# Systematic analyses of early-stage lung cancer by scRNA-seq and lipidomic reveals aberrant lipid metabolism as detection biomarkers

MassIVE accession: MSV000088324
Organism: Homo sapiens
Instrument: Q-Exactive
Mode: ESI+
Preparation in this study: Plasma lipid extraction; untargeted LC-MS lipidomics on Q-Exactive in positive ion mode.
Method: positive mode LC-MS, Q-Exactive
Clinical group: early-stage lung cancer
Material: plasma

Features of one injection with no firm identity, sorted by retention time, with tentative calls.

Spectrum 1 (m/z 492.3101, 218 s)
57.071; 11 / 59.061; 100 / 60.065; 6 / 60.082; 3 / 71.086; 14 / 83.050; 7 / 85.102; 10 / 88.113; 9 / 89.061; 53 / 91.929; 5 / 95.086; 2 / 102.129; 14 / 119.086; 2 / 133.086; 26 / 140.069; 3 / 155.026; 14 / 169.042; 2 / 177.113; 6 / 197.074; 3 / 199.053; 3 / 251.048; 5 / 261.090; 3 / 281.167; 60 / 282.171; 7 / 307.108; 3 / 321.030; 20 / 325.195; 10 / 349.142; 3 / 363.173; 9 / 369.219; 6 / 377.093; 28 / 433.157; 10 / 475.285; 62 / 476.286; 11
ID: Tentative composition C25H47ClNO6+. Some main peaks are unassigned, so the spectrum may be mixed.

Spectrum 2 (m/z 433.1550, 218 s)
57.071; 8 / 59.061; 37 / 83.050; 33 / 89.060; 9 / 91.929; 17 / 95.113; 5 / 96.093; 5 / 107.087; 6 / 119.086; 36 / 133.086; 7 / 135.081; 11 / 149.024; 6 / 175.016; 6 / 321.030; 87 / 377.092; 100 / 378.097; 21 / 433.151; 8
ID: Precursor loses C4H8 to 377.092. By mass alone: 119.086 C9H11+, 107.087 C8H11+, 89.060 C4H9O2+, 59.061 C2H7N2+, 57.071 C4H9+. Formula candidates: C28H21N2O3+ (score 0.14, explains 81%). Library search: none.

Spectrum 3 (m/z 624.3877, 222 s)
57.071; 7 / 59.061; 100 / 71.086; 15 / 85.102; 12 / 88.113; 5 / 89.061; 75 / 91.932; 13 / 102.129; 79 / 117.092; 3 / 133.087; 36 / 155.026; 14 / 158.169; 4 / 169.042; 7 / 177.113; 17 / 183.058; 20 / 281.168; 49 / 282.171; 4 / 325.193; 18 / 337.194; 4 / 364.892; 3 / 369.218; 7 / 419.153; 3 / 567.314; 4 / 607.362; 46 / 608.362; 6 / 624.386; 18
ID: Precursor loses NH3 to 607.362. By mass alone: 102.129 C6H16N+, 89.061 C4H9O2+, 85.102 C6H13+, 71.086 C5H11+, 59.061 C2H7N2+, 57.071 C4H9+. Commonly read as 89.061 (polyethylene glycol unit), though other structures fit. Formula candidates: C32H54N3O9+ (score 0.35, explains 89%). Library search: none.

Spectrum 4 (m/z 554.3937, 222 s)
59.061; 45 C2H7N2+ / 73.029; 7 C3H5O2+ / 86.098; 19 C5H12N+ / 88.113; 16 C5H14N+ / 89.060; 7 / 89.116; 2 / 91.055; 2 / 91.931; 3 / 104.107; 3 / 119.086; 2 / 125.000; 6 C2H6O4P+ / 163.016; 3 / 184.074; 100 / 185.078; 2 / 496.342; 24 C24H51NO7P+ loss of C2H6N2 / 497.345; 3
ID: Tentative composition C26H57N3O7P+. This scan alone may not settle the call.

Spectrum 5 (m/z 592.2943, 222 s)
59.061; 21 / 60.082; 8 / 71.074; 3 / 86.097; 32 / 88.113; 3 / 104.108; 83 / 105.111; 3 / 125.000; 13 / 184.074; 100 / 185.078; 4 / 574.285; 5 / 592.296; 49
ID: By mass alone: 104.108 C5H14NO+, 86.097 C5H12N+, 60.082 C3H10N+, 59.061 C2H7N2+. Commonly read as 104.108 (choline), though other structures fit. Formula: undetermined. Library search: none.

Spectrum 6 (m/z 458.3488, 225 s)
57.071; 23 C4H9+ / 59.061; 51 / 69.071; 5 C5H9+ / 71.086; 40 C5H11+ / 73.101; 3 / 85.102; 25 C6H13+ / 87.045; 3 / 88.113; 5 / 89.061; 100 / 91.055; 5 C7H7+ / 91.932; 13 / 93.071; 13 C7H9+ / 95.086; 3 / 101.061; 4 C5H9O2+ / 111.045; 12 C6H7O2+ / 119.050; 4 C8H7O+ / 121.065; 73 C8H9O+ / 129.055; 7 C6H9O3+ / 133.086; 57 / 135.081; 7 C9H11O+ / 147.065; 15 C6H11O4+ / 147.081; 12 C10H11O+ / 149.097; 5 C10H13O+ / 165.092; 26 C10H13O2+ / 177.113; 12 / 209.119; 13 C12H17O3+ / 247.207; 15 C17H27O+ / 291.232; 21 / 315.182; 61 C16H27O6+ / 316.183; 4 / 441.323; 98 C25H45O6+ loss of NH3 / 442.326; 20
ID: [M+NH4]+ of C25H44O6; a weak lead is CCCCCCCCCc1ccc(OCCOCCOCCOCCOCCO)cc1 or something close to it. Likely class: Benzene and substituted derivatives.
Candidates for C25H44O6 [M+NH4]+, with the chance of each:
  CCCCCCC(C)(C)c1ccc(OCCOCCOCCOCCOCCO)cc1, p=0.28
  CCCCCCCCCc1ccc(OCCOCCOCCOCCOCCO)cc1, p=0.14
  not listed, p=0.58

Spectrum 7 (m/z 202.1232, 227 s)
145.089; 1 / 173.084; 1 / 174.092; 42 C11H12NO+ loss of C2H4 / 175.095; 4 / 202.123; 100 precursor
ID: [M+H]+ of C13H15NO; best candidate, uncertain: 6-ethoxy-2,4-dimethylquinoline, CCOc1ccc2nc(C)cc(C)c2c1. Likely class: Quinolines and derivatives.
Candidates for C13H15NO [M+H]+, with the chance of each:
  6-ethoxy-2,4-dimethylquinoline, CCOc1ccc2nc(C)cc(C)c2c1, p=0.67
  not listed, p=0.33

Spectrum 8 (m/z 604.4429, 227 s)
57.071; 16 C4H9+ / 59.061; 51 / 69.071; 2 / 71.087; 33 C5H11+ / 74.097; 42 / 85.102; 32 C6H13+ / 86.097; 9 / 87.045; 12 C4H7O2+ / 88.113; 9 / 89.061; 100 / 90.064; 2 / 91.055; 4 C7H7+ / 91.932; 9 / 93.071; 3 / 102.128; 18 / 104.108; 13 / 119.050; 3 / 119.086; 5 C9H11+ / 121.065; 32 C8H9O+ / 131.071; 4 / 133.087; 54 / 147.081; 8 C10H11O+ / 149.096; 3 / 163.112; 3 / 165.092; 12 C10H13O2+ / 177.113; 15 / 184.075; 11 / 261.222; 18 C18H29O+ / 305.248; 21 C20H33O2+ / 306.252; 3 / 349.272; 3 / 447.262; 19 C22H39O9+ / 546.357; 4 / 587.416; 48 C32H59O9+ loss of NH3 / 588.419; 12 / 604.445; 45 precursor
ID: Tentative composition C32H62NO9+.
